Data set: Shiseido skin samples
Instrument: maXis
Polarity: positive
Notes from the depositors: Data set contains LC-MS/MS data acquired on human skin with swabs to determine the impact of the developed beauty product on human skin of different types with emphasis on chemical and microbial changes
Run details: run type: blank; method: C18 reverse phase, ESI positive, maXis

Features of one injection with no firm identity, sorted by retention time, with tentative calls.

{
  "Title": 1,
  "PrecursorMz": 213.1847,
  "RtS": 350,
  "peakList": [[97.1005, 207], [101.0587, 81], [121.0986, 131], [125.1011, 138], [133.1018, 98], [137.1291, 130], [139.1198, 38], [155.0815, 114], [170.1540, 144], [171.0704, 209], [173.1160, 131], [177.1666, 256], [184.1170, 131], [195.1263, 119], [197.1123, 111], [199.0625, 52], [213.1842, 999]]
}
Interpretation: Ion formula probably C13H25O2+. This scan alone may not settle the call.

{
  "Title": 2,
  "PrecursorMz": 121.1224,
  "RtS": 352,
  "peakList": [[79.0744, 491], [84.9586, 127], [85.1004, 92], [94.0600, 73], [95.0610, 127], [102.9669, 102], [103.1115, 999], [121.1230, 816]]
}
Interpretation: Neutral losses: H2O to 103.1115, C3H6 to 79.0744. Low-mass fragments fit 103.1115 C6H15O+.

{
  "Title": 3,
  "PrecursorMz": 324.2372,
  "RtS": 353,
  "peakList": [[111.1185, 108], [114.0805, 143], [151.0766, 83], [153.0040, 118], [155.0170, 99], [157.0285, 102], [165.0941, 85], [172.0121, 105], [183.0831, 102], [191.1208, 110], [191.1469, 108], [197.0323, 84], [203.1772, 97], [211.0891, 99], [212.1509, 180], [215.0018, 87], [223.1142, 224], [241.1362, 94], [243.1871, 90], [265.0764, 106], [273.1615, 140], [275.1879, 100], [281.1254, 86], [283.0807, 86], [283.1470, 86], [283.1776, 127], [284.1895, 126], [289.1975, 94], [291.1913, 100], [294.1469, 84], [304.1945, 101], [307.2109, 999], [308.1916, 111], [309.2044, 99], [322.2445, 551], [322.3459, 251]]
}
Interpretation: Neutral losses: NH3 to 307.2109. Low-mass fragments fit 111.1185 C8H15+.

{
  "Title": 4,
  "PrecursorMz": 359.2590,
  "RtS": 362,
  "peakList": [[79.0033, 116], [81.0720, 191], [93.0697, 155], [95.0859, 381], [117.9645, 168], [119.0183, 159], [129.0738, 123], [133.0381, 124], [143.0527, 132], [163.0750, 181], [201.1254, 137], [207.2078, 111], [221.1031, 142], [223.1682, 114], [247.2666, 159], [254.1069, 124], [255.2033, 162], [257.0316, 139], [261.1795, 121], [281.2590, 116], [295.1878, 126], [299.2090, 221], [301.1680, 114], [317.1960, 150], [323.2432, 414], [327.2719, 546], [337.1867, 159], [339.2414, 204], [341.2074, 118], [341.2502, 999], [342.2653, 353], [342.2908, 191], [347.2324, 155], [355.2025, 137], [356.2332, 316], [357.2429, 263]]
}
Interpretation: Ion formula probably C23H35O3+. Much of the strong signal is not assigned to this ion.

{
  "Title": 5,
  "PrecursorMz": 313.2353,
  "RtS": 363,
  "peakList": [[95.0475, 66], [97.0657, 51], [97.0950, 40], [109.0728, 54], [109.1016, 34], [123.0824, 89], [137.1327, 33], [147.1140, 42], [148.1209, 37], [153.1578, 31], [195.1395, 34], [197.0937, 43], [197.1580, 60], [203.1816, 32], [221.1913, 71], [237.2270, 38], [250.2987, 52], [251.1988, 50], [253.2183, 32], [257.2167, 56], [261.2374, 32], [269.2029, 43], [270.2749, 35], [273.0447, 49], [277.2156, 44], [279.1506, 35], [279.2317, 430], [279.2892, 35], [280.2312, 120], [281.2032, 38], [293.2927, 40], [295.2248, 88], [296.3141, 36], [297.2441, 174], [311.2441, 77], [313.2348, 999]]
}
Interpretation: Neutral losses: H2O to 295.2248, 2 H2O to 277.2156. Ranked ion formulas (unconfirmed): C18H33O4+ (52% of fragment height). The first would be C18H32O4 as [M+H]+. Under C18H33O4+: main product ions: 295.2248 C18H31O3+, 277.2156 C18H29O2+, 253.2183 C16H29O2+, 251.1988 C16H27O2+, 221.1913 C15H25O+, 203.1816 C15H23+, 195.1395 C12H19O2+, 137.1327 C10H17+, 123.0824 C8H11O+, 109.1016 C8H13+, 97.0657 C6H9O+, 95.0475 C6H7O+.

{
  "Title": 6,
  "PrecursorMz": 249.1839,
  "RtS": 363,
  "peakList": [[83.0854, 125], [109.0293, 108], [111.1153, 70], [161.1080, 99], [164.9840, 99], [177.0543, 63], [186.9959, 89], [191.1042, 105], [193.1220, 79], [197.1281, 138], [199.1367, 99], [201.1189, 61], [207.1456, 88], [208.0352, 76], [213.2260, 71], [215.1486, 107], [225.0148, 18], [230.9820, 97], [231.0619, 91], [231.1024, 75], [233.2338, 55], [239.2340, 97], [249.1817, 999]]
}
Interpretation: Neutral losses: C4H8 to 193.1220. Low-mass fragments fit 111.1153 C8H15+, 83.0854 C6H11+.

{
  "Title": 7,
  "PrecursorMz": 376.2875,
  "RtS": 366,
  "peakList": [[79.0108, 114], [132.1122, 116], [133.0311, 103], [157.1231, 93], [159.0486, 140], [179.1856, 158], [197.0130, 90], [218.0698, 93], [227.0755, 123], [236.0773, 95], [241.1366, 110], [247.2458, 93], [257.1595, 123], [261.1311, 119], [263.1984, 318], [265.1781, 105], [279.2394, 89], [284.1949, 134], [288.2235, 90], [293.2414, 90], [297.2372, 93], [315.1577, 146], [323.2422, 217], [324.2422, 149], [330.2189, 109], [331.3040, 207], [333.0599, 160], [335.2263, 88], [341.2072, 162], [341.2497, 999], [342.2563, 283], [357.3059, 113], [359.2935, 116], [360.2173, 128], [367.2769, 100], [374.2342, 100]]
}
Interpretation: Neutral losses: H2O + NH3 to 341.2497. Low-mass fragments fit 132.1122 C5H14N3O+. Ranked ion formulas (unconfirmed): C23H38NO3+ (35% of fragment height).

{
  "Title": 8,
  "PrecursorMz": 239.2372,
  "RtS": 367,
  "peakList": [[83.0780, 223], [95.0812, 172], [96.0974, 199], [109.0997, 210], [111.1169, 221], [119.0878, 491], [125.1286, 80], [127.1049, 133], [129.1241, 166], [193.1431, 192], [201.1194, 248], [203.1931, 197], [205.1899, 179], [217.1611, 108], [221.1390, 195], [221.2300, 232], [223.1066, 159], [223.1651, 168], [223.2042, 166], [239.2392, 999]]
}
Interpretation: Ion formula probably C16H31O+. Much of the strong signal is not assigned to this ion.

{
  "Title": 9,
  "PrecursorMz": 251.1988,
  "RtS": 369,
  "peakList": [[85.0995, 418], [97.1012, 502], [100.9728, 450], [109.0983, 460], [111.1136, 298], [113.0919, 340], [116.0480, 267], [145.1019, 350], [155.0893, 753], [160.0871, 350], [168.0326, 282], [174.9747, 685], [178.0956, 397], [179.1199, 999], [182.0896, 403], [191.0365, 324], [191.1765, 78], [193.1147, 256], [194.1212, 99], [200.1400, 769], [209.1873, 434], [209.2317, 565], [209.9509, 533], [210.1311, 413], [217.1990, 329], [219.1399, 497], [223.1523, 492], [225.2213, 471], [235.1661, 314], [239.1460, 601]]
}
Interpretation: Neutral losses: C2H2O to 209.1873. Low-mass fragments fit 97.1012 C7H13+, 85.0995 C6H13+.

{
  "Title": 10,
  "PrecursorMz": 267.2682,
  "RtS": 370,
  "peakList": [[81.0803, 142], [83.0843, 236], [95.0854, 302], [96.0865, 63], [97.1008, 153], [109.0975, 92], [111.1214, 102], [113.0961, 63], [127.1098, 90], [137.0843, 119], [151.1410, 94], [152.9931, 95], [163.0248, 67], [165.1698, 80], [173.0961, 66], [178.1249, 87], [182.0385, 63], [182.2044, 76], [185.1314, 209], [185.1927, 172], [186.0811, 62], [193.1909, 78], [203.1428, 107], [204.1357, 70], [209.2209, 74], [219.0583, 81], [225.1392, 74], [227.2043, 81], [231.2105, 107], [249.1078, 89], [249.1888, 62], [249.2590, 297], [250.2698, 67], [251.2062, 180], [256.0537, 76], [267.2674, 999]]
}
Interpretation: Composition C18H35O+; not identified further.

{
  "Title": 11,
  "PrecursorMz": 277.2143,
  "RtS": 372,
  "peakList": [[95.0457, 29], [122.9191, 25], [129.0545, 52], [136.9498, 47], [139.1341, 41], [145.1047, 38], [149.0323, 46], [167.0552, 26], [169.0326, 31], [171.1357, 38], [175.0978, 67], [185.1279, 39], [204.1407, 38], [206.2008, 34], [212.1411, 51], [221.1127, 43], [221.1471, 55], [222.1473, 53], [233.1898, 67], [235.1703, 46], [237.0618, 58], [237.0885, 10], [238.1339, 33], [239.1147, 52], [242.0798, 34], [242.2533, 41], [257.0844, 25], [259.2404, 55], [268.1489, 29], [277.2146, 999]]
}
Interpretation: Ion formula probably C18H29O2+. This scan alone may not settle the call.

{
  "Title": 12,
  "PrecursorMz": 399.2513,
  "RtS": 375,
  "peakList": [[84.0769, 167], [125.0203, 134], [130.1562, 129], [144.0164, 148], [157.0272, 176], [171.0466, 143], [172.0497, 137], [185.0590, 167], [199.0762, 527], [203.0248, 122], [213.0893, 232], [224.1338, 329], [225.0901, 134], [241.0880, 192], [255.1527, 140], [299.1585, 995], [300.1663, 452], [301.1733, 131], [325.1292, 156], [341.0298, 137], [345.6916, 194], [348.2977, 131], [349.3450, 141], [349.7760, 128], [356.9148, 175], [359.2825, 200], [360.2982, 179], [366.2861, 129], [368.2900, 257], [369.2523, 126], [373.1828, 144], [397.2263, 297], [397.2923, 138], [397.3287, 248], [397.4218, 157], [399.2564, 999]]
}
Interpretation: No confident match or formula.

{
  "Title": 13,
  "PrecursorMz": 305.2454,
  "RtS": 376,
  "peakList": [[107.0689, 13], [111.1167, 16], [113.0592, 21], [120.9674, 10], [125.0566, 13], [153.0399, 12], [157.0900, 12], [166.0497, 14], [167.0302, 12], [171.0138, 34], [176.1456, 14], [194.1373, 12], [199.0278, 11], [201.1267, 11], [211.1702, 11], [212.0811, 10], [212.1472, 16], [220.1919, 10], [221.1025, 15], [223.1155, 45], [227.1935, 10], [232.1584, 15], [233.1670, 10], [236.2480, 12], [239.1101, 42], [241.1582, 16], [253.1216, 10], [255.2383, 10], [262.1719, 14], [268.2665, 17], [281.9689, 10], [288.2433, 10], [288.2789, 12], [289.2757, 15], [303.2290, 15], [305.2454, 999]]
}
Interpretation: Composition C18H34NaO2+; not identified further. Another ion of the same compound would help confirm this.

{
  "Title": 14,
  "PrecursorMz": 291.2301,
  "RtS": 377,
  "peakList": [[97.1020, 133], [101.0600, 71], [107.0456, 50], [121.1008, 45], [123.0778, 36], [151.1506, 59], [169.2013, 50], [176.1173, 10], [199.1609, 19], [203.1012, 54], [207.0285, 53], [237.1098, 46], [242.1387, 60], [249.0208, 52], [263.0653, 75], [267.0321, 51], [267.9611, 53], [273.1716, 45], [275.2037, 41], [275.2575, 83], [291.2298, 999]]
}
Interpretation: Ion formula probably C17H32NaO2+. Another ion of the same compound would help confirm this.

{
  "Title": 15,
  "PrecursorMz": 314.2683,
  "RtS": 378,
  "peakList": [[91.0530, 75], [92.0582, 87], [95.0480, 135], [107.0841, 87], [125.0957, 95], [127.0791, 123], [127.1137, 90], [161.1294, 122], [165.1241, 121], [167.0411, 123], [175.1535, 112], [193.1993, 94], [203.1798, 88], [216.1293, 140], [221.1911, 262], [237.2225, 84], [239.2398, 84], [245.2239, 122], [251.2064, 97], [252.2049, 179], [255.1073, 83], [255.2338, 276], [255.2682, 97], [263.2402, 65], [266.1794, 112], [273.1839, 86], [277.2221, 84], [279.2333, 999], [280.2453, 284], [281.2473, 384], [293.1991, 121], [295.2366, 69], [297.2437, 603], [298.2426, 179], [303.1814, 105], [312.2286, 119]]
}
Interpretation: Composition C18H36NO3+; not identified further.

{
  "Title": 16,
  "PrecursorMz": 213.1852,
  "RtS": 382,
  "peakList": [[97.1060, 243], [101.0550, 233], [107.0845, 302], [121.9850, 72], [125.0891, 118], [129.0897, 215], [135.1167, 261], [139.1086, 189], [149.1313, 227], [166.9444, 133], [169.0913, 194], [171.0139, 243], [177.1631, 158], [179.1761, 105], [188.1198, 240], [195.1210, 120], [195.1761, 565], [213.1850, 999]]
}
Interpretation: Likely formula C13H24O2 ([M+H]+, ion C13H25O2+).
